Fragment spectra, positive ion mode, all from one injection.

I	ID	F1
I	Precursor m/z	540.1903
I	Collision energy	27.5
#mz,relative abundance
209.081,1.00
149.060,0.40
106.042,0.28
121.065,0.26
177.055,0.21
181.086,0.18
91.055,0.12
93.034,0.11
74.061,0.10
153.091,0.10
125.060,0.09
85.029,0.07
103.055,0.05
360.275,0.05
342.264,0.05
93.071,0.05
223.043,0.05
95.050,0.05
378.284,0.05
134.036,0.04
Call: By mass alone: 125.060 C7H9O2+, 121.065 C8H9O+, 103.055 C8H7+, 93.034 C6H5O+. Tentative formulas, best first: C19H35NNaO15+, score 0.33. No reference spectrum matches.

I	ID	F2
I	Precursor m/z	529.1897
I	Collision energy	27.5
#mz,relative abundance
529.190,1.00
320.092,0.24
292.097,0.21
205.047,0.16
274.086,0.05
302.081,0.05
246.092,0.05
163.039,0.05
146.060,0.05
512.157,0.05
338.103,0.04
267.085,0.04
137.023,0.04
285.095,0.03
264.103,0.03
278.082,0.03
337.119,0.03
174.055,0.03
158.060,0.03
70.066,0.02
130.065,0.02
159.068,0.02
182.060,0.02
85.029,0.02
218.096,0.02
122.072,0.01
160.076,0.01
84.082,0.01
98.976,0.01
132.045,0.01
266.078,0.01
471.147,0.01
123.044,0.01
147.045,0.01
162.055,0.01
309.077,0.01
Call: By mass alone: 160.076 C10H10NO+, 130.065 C9H8N+, 123.044 C7H7O2+, 122.072 C6H8N3+. No formula scored well. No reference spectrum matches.

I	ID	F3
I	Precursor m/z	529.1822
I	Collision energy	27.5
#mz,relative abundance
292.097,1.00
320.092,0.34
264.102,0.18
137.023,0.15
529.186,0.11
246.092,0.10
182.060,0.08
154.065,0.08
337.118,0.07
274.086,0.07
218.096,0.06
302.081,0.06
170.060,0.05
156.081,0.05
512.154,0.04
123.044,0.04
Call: Tentative formulas, best first: C26H29N2O10+, score 0.83. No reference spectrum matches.

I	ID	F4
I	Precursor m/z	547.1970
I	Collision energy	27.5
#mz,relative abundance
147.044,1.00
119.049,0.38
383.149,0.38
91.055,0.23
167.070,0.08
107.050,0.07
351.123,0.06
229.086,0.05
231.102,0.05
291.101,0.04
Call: Likely formula C31H30O9 ([M+H]+, ion C31H31O9+). (p = 0.72).

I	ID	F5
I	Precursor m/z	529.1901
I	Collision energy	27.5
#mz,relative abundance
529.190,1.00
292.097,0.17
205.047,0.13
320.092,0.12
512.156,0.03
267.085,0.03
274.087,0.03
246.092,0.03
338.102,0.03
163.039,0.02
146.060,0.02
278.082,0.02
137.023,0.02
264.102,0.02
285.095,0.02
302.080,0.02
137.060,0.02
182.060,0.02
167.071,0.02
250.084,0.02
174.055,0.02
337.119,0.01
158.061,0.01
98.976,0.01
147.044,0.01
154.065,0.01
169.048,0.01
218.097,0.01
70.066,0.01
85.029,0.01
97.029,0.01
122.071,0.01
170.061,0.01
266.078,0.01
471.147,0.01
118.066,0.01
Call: By mass alone: 167.071 C9H11O3+, 146.060 C9H8NO+, 122.071 C6H8N3+, 97.029 C5H5O2+, 85.029 C4H5O2+. No formula scored well. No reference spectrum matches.

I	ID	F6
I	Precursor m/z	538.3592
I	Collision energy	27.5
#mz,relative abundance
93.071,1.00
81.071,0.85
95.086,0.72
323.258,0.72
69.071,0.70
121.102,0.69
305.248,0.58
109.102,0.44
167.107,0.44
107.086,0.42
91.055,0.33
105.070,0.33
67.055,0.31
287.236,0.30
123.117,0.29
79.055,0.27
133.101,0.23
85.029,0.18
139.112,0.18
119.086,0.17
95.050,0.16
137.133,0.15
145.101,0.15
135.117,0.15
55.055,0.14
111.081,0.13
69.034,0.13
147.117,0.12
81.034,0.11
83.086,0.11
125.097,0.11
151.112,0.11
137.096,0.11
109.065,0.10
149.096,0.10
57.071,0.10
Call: Likely formula C26H48O10 ([M+NH4]+, ion C26H52NO10+). (p = 0.86).

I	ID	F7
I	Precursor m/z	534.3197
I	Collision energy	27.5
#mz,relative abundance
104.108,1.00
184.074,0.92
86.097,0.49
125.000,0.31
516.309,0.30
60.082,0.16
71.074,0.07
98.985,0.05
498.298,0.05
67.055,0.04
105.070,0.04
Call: Losses from the precursor: H2O to 516.309. Probably PC 18:2, C26H48NO8P, as [M+H]+. (p = 0.85).

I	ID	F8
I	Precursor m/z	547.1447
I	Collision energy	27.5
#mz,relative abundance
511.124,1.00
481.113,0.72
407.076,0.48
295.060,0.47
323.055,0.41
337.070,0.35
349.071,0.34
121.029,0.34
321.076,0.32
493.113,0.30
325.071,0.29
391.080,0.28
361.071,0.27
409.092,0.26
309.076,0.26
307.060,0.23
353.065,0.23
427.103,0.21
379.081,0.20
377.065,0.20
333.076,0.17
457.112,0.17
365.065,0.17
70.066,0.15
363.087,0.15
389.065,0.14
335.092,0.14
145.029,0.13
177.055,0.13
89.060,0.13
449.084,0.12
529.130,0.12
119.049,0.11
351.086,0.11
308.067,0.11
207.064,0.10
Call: Losses from the precursor: 2 H2O to 511.124, 3 H2O to 493.113. No formula scored well. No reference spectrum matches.

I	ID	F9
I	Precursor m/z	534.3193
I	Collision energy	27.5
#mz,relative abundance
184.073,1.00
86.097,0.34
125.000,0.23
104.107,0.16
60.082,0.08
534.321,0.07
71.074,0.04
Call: Probably PC 18:2, C26H48NO8P, as [M+H]+. (p = 0.72).

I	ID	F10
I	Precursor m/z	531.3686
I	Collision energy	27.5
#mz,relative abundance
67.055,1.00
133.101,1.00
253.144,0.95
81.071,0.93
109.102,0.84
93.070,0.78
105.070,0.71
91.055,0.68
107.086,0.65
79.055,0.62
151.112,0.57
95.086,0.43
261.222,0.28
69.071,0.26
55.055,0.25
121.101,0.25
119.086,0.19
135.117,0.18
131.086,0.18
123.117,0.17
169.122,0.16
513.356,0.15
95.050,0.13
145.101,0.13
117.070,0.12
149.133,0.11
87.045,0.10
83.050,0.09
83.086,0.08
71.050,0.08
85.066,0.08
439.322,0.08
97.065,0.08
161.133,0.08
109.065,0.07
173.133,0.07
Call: Likely formula C32H50O6 ([M+H]+, ion C32H51O6+). (p = 0.76).

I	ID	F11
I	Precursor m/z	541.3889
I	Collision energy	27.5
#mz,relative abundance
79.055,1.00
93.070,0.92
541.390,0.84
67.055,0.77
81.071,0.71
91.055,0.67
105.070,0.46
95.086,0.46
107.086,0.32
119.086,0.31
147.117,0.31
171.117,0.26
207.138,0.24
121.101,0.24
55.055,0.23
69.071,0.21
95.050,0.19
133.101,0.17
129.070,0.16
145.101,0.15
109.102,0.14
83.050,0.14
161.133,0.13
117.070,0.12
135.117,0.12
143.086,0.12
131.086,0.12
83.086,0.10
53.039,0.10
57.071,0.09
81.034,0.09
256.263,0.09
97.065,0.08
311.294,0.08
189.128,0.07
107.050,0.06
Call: Tentative composition C34H53O5+.

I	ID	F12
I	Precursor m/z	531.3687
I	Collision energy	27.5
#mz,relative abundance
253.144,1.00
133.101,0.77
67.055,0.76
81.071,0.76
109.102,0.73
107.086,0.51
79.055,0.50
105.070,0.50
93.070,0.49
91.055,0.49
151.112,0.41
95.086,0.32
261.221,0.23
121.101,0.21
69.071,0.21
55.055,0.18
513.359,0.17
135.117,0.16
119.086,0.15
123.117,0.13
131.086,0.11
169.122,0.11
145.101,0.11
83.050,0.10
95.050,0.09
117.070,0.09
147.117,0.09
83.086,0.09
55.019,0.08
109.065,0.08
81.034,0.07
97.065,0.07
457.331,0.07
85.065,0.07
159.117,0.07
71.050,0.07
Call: Losses from the precursor: H2O to 513.359. Likely formula C32H50O6 ([M+H]+, ion C32H51O6+). (p = 0.76).

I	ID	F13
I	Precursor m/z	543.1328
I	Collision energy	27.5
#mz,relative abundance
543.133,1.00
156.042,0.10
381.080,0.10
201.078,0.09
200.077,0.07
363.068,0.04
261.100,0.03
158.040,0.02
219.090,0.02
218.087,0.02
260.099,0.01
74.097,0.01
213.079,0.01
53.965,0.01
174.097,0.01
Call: Losses from the precursor: C6H10O5 to 381.080. Tentative formulas, best first: C26H22F3N4O4S+, score 0.14. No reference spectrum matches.

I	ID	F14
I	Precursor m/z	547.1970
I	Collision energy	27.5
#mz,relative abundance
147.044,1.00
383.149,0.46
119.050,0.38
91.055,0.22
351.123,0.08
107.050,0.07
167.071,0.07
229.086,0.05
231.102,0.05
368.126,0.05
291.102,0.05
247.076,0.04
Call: Likely formula C31H30O9 ([M+H]+, ion C31H31O9+). (p = 0.72).

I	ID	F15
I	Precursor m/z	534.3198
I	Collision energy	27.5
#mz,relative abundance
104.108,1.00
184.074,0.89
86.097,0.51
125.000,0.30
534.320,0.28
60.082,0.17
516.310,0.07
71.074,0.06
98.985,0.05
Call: Probably PC 18:2, C26H48NO8P, as [M+H]+. (p = 0.87).

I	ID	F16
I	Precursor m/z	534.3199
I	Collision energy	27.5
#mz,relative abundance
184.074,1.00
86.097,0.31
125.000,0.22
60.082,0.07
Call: Probably PC 18:2, C26H48NO8P, as [M+H]+. (p = 0.72).

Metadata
Organism listed for the study: Phyllostachys edulis
MS platform: Q Exactive
Project: Reference metabolome of Phyllostachys edulis, several tissues, redundant spectra removed
